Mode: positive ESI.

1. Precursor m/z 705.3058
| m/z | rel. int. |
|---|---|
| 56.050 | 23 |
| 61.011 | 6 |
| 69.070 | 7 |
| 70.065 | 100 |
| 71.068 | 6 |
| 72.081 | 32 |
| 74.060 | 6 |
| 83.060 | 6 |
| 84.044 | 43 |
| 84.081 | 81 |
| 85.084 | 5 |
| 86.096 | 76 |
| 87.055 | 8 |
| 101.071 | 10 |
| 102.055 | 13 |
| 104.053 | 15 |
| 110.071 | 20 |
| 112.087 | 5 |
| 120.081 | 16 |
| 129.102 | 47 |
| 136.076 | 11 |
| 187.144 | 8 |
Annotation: Low-mass fragments fit 129.102 C6H13N2O+, 110.071 C5H8N3+, 86.096 C5H12N+, 84.081 C5H10N+, 84.044 C4H6NO+, 72.081 C4H10N+, 70.065 C4H8N+, 56.050 C3H6N+. Often a marker: 110.071 (histidine immonium), 86.096 (leucine or isoleucine immonium), 84.081 (lysine or pipecolate immonium); isomers are possible. No formula scored well. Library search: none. Retention time: 4.9 min.

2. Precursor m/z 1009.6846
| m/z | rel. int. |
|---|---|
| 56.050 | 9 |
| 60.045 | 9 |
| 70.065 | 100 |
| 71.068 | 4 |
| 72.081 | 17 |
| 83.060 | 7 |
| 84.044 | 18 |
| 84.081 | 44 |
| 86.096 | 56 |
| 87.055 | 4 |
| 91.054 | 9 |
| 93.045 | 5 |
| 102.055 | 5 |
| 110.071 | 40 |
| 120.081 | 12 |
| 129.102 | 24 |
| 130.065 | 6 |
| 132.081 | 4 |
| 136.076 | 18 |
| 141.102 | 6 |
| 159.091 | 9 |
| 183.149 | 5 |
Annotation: Low-mass fragments fit 136.076 C8H10NO+, 129.102 C6H13N2O+, 110.071 C5H8N3+, 86.096 C5H12N+, 84.081 C5H10N+, 84.044 C4H6NO+, 72.081 C4H10N+, 70.065 C4H8N+. Often a marker: 136.076 (tyrosine immonium), 110.071 (histidine immonium), 86.096 (leucine or isoleucine immonium); isomers are possible. No formula scored well. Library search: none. Retention time: 4.9 min.

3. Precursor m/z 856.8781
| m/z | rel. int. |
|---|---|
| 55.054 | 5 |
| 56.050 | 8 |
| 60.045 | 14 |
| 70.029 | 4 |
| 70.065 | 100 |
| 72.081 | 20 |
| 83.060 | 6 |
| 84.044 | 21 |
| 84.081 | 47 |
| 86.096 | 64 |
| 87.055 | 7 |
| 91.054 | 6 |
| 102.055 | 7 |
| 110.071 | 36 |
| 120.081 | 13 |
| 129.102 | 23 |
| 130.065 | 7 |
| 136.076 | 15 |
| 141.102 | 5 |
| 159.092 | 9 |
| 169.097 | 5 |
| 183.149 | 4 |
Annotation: Low-mass fragments fit 136.076 C8H10NO+, 129.102 C6H13N2O+, 110.071 C5H8N3+, 86.096 C5H12N+, 84.081 C5H10N+, 84.044 C4H6NO+, 72.081 C4H10N+, 70.065 C4H8N+. Often a marker: 136.076 (tyrosine immonium), 110.071 (histidine immonium), 86.096 (leucine or isoleucine immonium); isomers are possible. No formula scored well. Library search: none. Retention time: 4.9 min.

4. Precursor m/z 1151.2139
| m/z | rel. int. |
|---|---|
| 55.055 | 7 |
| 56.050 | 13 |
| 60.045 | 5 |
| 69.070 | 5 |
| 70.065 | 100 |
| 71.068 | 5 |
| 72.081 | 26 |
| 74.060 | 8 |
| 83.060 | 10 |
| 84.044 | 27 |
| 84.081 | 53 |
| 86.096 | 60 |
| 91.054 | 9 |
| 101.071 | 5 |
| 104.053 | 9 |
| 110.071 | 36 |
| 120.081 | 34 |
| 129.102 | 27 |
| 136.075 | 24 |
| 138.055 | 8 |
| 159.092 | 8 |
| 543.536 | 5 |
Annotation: Low-mass fragments fit 129.102 C6H13N2O+, 120.081 C8H10N+, 110.071 C5H8N3+, 86.096 C5H12N+, 84.081 C5H10N+, 84.044 C4H6NO+, 72.081 C4H10N+, 70.065 C4H8N+. Often a marker: 120.081 (phenylalanine immonium), 110.071 (histidine immonium), 86.096 (leucine or isoleucine immonium); isomers are possible. No formula scored well. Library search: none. Retention time: 4.9 min.

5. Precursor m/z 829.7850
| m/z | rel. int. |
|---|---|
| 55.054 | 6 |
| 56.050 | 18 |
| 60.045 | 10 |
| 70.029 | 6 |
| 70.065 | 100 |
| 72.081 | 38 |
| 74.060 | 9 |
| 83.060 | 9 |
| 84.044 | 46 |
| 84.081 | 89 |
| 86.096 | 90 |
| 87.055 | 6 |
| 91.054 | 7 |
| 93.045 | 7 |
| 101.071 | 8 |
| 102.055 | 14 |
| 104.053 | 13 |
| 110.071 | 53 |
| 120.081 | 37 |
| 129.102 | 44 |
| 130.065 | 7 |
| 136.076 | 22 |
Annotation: Low-mass fragments fit 129.102 C6H13N2O+, 120.081 C8H10N+, 110.071 C5H8N3+, 86.096 C5H12N+, 84.081 C5H10N+, 84.044 C4H6NO+, 72.081 C4H10N+, 70.065 C4H8N+. Often a marker: 120.081 (phenylalanine immonium), 110.071 (histidine immonium), 86.096 (leucine or isoleucine immonium); isomers are possible. No formula scored well. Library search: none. Retention time: 4.9 min.

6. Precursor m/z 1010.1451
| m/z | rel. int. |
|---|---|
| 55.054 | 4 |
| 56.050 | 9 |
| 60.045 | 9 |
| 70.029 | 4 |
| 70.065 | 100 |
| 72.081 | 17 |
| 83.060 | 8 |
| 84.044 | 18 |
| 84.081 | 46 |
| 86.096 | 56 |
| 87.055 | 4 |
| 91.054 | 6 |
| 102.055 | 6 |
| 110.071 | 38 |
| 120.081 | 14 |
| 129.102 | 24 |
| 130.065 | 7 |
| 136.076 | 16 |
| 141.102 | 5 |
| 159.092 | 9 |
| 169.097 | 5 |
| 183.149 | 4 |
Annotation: Low-mass fragments fit 136.076 C8H10NO+, 129.102 C6H13N2O+, 110.071 C5H8N3+, 86.096 C5H12N+, 84.081 C5H10N+, 84.044 C4H6NO+, 72.081 C4H10N+, 70.065 C4H8N+. Often a marker: 136.076 (tyrosine immonium), 110.071 (histidine immonium), 86.096 (leucine or isoleucine immonium); isomers are possible. No formula scored well. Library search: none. Retention time: 4.9 min.

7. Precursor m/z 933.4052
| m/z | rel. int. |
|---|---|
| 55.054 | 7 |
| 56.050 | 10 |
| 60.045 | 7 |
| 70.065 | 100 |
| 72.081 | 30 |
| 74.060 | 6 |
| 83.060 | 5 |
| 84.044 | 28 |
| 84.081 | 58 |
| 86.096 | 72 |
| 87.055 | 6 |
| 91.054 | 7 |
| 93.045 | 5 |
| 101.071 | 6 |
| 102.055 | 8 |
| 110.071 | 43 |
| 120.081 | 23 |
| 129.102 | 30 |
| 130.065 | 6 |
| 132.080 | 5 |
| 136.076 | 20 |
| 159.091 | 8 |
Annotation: Low-mass fragments fit 129.102 C6H13N2O+, 120.081 C8H10N+, 110.071 C5H8N3+, 86.096 C5H12N+, 84.081 C5H10N+, 84.044 C4H6NO+, 72.081 C4H10N+, 70.065 C4H8N+. Often a marker: 120.081 (phenylalanine immonium), 110.071 (histidine immonium), 86.096 (leucine or isoleucine immonium); isomers are possible. No formula scored well. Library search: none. Retention time: 4.9 min.

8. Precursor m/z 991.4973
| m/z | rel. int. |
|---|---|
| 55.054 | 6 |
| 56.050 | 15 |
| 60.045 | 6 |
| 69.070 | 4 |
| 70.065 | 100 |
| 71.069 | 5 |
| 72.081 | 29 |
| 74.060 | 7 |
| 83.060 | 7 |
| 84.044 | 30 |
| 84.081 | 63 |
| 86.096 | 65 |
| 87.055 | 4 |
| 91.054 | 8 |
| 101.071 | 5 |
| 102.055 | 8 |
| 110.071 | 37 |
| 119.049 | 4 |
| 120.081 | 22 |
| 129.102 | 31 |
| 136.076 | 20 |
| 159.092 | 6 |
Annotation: Low-mass fragments fit 129.102 C6H13N2O+, 120.081 C8H10N+, 110.071 C5H8N3+, 86.096 C5H12N+, 84.081 C5H10N+, 84.044 C4H6NO+, 72.081 C4H10N+, 70.065 C4H8N+. Often a marker: 120.081 (phenylalanine immonium), 110.071 (histidine immonium), 86.096 (leucine or isoleucine immonium); isomers are possible. No formula scored well. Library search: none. Retention time: 5.0 min.

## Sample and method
Organism: Mus musculus
Acquired on: Q Exactive
Title: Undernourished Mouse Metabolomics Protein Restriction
